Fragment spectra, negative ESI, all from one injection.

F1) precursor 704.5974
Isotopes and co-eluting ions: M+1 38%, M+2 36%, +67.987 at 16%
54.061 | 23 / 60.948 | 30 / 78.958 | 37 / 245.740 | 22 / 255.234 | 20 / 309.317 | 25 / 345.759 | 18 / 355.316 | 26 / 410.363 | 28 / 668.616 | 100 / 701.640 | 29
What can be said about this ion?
Composition C41H83ClNO5-; not identified further. This ion alone may not settle the call. Observed at 745 s.

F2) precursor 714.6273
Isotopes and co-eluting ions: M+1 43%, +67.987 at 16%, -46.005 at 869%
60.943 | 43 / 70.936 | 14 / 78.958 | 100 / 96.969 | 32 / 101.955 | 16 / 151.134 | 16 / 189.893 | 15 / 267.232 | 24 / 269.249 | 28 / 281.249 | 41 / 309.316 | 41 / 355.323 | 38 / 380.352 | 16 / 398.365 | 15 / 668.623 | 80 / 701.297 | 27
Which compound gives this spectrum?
Losses from the precursor: CH2O2 to 668.623. Fragment formulas: 668.623 C41H82NO5-, 281.249 C18H33O2-. Composition C42H84NO7-; not identified further. Observed at 745 s.

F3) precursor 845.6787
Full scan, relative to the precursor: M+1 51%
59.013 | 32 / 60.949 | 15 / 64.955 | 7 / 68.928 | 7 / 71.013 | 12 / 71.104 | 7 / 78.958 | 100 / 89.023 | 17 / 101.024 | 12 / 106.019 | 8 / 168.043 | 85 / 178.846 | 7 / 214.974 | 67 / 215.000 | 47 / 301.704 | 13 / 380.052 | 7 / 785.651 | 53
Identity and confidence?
Ion formula probably C47H94N2O8P-. Observed at 749 s.

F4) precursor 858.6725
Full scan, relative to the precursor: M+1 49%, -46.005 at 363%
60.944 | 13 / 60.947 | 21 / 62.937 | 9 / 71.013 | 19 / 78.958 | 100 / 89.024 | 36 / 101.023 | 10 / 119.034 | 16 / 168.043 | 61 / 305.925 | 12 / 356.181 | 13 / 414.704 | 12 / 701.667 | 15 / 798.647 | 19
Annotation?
Ion formula probably C48H92NO11-. This ion alone may not settle the call. Observed at 750 s.

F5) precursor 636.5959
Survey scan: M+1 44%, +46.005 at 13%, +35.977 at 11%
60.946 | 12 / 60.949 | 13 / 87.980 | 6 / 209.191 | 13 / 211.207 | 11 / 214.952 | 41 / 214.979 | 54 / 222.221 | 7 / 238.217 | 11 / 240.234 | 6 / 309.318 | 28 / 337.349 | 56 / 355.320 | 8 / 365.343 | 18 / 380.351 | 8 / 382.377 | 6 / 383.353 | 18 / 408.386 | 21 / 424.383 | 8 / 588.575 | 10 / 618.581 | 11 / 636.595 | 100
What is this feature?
C40H78NO4-; most likely C40H79NO4 as [M-H]-. No structure assigned. Observed at 751 s.

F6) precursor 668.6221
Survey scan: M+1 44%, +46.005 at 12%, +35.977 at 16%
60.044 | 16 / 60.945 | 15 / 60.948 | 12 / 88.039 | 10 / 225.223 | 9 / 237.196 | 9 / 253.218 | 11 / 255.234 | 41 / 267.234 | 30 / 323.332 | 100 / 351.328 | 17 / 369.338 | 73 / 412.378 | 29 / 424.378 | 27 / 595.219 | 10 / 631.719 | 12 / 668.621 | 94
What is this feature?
C41H82NO5-; most likely C41H83NO5 as [M-H]-. No structure assigned. Class: Sphingolipids. Estimated probability 0.96. Observed at 754 s.

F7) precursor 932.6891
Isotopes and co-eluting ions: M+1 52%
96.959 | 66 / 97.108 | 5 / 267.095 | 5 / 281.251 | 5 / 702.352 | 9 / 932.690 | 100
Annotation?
Ion formula probably C51H98NO11S-. Observed at 754 s.

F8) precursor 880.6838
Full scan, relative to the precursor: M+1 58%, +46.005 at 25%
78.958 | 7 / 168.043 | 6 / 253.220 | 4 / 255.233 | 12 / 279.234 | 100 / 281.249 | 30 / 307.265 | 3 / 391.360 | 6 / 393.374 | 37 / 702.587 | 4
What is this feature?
Ion formula probably C51H95NO8P-. This ion alone may not settle the call. Estimated probability 0.60. Observed at 759 s.

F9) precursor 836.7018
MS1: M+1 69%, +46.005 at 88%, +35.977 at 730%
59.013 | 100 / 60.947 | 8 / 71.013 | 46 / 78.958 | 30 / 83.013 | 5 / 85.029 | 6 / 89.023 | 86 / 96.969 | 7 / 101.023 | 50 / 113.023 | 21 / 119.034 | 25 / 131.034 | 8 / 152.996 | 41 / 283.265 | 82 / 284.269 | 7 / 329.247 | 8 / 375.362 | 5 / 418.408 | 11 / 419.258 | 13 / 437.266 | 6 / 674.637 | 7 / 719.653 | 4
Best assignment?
Ion formula probably C50H94NO8-. This ion alone may not settle the call. Observed at 765 s.

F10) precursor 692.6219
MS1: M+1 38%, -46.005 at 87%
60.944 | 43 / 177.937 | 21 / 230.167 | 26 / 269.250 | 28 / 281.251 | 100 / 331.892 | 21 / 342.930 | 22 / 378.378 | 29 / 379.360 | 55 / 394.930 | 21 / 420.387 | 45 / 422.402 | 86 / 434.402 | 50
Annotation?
Ion formula probably C43H82NO5-. This scan alone may not settle the call. Estimated probability 0.79. Observed at 770 s.

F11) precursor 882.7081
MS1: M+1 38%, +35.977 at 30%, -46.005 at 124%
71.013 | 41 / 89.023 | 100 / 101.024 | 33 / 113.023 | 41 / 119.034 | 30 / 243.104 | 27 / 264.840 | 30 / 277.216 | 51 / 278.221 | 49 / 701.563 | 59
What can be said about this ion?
Ion formula probably C51H96NO10-. This scan alone may not settle the call. Observed at 771 s.

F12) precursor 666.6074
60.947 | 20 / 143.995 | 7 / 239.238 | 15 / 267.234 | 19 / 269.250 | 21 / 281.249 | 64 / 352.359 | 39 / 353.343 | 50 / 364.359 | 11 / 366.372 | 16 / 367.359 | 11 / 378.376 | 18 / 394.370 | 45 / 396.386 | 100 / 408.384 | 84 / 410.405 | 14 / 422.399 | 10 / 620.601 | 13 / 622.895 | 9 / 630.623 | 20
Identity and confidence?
Fragment formulas: 396.386 C25H50NO2-, 353.343 C23H45O2-, 281.249 C18H33O2-. Ion formula probably C41H80NO5-. Estimated probability 0.64. The spectrum may be mixed. Observed at 772 s.

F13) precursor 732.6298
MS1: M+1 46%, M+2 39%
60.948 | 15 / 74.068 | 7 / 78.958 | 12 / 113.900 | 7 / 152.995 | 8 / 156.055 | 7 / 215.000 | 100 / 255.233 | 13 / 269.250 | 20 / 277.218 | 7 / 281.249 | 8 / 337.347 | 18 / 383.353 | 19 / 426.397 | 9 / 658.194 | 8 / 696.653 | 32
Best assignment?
Losses from the precursor: HCl to 696.653. Composition C43H87ClNO5-; not identified further. This ion alone may not settle the call. Observed at 778 s.

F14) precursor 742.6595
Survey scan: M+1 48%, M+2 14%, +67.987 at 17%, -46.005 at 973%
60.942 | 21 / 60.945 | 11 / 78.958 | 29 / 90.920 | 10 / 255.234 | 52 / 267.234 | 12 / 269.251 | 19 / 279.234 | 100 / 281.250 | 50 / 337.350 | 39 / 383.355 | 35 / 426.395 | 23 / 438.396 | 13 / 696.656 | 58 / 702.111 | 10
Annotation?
Losses from the precursor: CH2O2 to 696.656. Ion formula probably C44H88NO7-. This ion alone may not settle the call. Estimated probability 0.75. Observed at 779 s.

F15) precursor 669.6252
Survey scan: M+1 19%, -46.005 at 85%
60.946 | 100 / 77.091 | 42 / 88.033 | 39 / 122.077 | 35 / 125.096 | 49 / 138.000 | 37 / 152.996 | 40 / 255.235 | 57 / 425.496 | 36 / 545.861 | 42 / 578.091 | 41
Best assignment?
Ion formula probably C41H82NO5-. The selected precursor is its M+1 isotope peak. Observed at 780 s.

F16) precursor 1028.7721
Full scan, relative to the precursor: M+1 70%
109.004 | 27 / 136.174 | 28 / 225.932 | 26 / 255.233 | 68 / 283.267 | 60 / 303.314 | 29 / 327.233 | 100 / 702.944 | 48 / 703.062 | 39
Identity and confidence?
Ion formula probably C61H107NO9P-. This scan alone may not settle the call. Observed at 782 s.

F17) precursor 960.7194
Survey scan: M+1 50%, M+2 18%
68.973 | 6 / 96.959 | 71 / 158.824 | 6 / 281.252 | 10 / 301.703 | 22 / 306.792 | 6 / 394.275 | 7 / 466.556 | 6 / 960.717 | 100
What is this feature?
Ion formula probably C53H102NO11S-. Observed at 783 s.

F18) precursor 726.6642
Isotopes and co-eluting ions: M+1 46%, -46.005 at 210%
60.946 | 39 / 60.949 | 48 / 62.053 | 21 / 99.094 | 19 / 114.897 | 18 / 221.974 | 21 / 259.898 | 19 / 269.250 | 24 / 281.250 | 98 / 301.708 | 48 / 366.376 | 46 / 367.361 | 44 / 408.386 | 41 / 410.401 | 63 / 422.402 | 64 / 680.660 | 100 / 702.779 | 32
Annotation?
Losses from the precursor: CH2O2 to 680.660. Tentative formulas, best first: C44H88NO6- (56% of fragment height). If C44H88NO6-: assigned ions: 680.660 C43H86NO4-, 422.402 C27H52NO2-, 281.250 C18H33O2-. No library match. Observed at 788 s.

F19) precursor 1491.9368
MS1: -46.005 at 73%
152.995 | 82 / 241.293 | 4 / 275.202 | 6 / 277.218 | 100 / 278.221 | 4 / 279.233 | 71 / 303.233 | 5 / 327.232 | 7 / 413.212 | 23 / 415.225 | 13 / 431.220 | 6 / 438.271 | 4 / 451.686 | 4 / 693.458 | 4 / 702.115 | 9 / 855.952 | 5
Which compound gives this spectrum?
Ion formula probably C83H138NaO17P2-. This ion alone may not settle the call. Estimated probability 0.56. Observed at 789 s.

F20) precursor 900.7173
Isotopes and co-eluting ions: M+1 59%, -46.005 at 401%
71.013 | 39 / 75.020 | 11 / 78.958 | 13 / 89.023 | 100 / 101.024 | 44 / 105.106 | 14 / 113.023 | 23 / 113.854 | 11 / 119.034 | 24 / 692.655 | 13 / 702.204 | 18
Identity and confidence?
Ion formula probably C51H98NO11-. Observed at 792 s.

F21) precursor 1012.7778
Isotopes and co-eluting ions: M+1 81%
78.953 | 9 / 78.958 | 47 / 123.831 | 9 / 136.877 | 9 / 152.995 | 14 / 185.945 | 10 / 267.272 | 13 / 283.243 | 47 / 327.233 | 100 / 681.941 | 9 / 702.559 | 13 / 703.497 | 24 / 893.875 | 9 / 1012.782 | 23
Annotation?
Ion formula probably C61H107NO8P-. This scan alone may not settle the call. Estimated probability 0.72. Observed at 793 s.
Chance of each structure for C61H108NO8P [M-H]-: 6% CCC=CCC=CCC=CCC=CCC=CCC=CCCC(=O)OC(COC=CCCCCCCCCCCCCCC)COP(=O)(O)OCCNC(=O)CCCCCCCCCCCCCCCCC; 6% CCC=CCC=CCC=CCC=CCC=CCC=CCCC(=O)OC(COC=CCCCCCCCCCCCCCCCC)COP(=O)(O)OCCNC(=O)CCCCCCCCCCCCCCC; 4% CCC=CCC=CCC=CCC=CCC=CCC=CCCC(=O)OC(COC=CCCCCCCCCCCCCCCCCCCCC)COP(=O)(O)OCCNC(=O)CCCCCCCCCCC; 3% CCC=CCC=CCC=CCC=CCC=CCC=CCCC(=O)OC(COC=CCCCCCCCCCCCCCCCCCC)COP(=O)(O)OCCNC(=O)CCCCCCCCCCCCC; 81% something else

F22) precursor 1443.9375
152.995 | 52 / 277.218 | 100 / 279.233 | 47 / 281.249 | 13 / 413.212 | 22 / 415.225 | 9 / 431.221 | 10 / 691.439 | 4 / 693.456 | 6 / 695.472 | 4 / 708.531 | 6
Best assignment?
C81H137O17P2-; most likely C81H138O17P2 as [M-H]-. No structure assigned. Class: Glycerophospholipids. Estimated probability 0.72. Observed at 795 s.

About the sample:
Sample origin: Danio rerio
Mass spectrometer: Thermo Q Exactive HF-X Orbitrap
Preparation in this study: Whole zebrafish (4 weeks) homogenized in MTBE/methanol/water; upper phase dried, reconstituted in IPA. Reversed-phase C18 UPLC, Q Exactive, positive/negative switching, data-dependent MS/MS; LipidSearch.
This injection: method: reversed phase C18, positive/negative switching, lipidomics; genotype: wild type; material: muscle; time: 4 weeks; chromatography: Reversed phase; ACQUITY UPLC BEH C18 (100 x 2.1mm,1.7um)
Dataset: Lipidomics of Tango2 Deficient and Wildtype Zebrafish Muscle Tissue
